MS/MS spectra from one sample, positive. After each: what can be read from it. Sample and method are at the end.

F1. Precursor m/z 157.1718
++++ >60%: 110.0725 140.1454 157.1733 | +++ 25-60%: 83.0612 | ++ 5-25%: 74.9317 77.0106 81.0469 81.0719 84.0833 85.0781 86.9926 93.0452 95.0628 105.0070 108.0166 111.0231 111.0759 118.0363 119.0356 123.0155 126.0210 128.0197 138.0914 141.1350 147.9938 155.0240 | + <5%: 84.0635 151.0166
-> Mass differences fit NH3 to 140.1454. By mass alone: 140.1454 C9H18N+, 85.0781 C4H9N2+. No formula scored well. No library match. Retention time: 19 s.

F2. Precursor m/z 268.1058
++++ >60%: 136.0635 [C5H6N5+ protonated adenine] | ++ 5-25%: 119.0377 137.0486 137.0639
-> Likely Adenosine, Nc1ncnc2c1ncn2C1OC(CO)C(O)C1O (C10H13N5O4, [M+H]+). Retention time: 50 s.
Ranked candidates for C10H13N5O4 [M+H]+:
Adenosine, Nc1ncnc2c1ncn2C1OC(CO)C(O)C1O: 0.84
other: 0.16

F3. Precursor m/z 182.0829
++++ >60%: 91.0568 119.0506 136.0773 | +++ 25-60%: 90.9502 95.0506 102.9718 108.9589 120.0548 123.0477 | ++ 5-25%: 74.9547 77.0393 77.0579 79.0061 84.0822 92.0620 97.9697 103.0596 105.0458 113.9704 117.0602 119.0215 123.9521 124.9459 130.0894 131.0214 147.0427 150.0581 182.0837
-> C9H12NO3+; most likely C9H11NO3 as [M+H]+. No structure assigned. Much of the strong signal is not assigned to this ion. Retention time: 27 s.

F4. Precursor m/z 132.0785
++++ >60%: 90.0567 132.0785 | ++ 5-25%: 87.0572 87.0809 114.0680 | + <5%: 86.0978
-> Mass differences fit CH3NO to 87.0572. By mass alone: 90.0567 C3H8NO2+, 87.0572 C3H7N2O+. No formula scored well. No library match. Retention time: 20 s.

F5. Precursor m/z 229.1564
++++ >60%: 229.1569 [C11H21N2O3+ precursor] | +++ 25-60%: 142.0873 [C7H12NO2+] | ++ 5-25%: 96.0831 [C6H10N+] 114.0563 [C5H8NO2+] 114.0945 184.0143 | + <5%: 98.0663 143.0913 170.0861 181.9990 182.9949 186.0144 201.0032
-> Tentatively Tmap, CC(C(=O)N1CCCC1C(=O)[O-])[N+](C)(C)C (C11H21N2O3, [M]+). A better scan would help confirm this. Retention time: 19 s.
Ranked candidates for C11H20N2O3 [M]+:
Tmap, CC(C(=O)N1CCCC1C(=O)[O-])[N+](C)(C)C: 0.63
other: 0.37

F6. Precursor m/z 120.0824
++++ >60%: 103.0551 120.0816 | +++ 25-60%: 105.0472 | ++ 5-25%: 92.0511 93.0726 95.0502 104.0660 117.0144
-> Mass differences fit HCN to 93.0726. By mass alone: 103.0551 C8H7+, 92.0511 C6H6N+. No formula scored well. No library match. Retention time: 46 s.

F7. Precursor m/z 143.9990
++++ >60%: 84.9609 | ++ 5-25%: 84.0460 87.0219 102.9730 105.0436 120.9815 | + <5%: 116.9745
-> Reads as inorganic or metal-containing ion. Retention time: 47 s.

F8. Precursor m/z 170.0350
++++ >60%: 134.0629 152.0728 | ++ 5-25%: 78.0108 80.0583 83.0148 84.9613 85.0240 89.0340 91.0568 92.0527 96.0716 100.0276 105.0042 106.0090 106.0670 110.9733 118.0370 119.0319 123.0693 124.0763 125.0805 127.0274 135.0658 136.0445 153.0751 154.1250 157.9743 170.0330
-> No formula scored well. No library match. Retention time: 19 s.

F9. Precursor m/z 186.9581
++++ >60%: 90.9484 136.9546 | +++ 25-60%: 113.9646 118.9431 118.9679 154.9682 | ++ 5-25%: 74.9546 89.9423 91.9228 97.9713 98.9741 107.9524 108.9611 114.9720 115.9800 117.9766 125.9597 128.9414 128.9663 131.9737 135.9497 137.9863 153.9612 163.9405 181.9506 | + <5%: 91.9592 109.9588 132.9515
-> Reads as inorganic or metal-containing ion. Retention time: 13 s.

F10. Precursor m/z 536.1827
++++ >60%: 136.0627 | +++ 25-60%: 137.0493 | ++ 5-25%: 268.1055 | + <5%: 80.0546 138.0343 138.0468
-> Formula candidates: C22H36NO10P2+ (score 0.11, explains 77%). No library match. Retention time: 42 s.

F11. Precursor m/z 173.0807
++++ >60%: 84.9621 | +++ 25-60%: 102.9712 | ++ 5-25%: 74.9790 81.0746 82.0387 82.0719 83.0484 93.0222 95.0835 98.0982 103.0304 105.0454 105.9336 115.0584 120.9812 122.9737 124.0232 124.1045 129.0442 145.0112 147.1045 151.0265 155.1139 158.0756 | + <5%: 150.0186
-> Tentative composition C8H13O4+. A better scan would help confirm this. Much of the strong signal is not assigned to this ion. Retention time: 42 s.

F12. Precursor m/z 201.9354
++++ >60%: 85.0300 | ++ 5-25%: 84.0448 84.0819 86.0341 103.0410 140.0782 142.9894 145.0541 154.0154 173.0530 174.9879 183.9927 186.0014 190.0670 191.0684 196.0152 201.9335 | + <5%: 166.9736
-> No formula scored well. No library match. Retention time: 16 s.

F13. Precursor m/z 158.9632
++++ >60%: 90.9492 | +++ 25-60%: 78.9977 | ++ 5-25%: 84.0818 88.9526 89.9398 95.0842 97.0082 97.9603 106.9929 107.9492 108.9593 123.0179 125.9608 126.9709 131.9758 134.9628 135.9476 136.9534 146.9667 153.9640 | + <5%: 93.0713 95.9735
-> Reads as inorganic or metal-containing ion. Retention time: 55 s.

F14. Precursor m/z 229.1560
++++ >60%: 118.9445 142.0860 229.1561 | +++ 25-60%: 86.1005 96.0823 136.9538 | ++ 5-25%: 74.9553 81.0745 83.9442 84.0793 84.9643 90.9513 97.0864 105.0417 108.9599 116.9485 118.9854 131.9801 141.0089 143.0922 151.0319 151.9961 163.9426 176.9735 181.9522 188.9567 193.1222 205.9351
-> Composition C11H21N2O3+; not identified further. A better scan would help confirm this. Much of the strong signal is not assigned to this ion. Retention time: 53 s.

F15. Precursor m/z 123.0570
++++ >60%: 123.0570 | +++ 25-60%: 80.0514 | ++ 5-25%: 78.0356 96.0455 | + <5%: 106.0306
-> Mass differences fit HNCO to 80.0514, CH3NO to 78.0356. By mass alone: 80.0514 C5H6N+, 78.0356 C5H4N+. No formula scored well. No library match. Retention time: 21 s.

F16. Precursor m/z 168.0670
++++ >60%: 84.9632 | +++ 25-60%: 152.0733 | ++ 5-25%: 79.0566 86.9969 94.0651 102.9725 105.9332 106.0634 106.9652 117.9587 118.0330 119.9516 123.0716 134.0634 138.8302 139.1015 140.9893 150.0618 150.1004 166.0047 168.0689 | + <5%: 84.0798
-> Composition C8H10NO3+; not identified further. A better scan would help confirm this. Much of the strong signal is not assigned to this ion. Retention time: 26 s.

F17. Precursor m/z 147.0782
++++ >60%: 84.0460 [C4H6NO+] | ++ 5-25%: 84.0828 102.0556 [C4H8NO2+] 130.0525 [C5H8NO3+] | + <5%: 130.0866
-> Likely Glutamine, NC(=O)CCC(N)C(=O)O (C5H10N2O3, [M+H]+). Class: Carboxylic acids and derivatives. Retention time: 19 s.
Ranked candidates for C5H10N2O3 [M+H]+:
Glutamine, NC(=O)CCC(N)C(=O)O: 0.89
other: 0.11

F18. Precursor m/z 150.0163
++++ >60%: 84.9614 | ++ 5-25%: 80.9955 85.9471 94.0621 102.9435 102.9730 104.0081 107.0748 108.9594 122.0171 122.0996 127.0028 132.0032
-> Reads as inorganic or metal-containing ion. A better scan would help confirm this. Retention time: 66 s.

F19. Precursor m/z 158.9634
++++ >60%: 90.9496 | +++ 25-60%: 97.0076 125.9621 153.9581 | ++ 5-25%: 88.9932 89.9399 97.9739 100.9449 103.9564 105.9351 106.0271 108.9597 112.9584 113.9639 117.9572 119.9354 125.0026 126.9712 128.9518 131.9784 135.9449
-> Reads as inorganic or metal-containing ion. Retention time: 13 s.

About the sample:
Organism: Mus musculus
Acquired on: maXis
Preparation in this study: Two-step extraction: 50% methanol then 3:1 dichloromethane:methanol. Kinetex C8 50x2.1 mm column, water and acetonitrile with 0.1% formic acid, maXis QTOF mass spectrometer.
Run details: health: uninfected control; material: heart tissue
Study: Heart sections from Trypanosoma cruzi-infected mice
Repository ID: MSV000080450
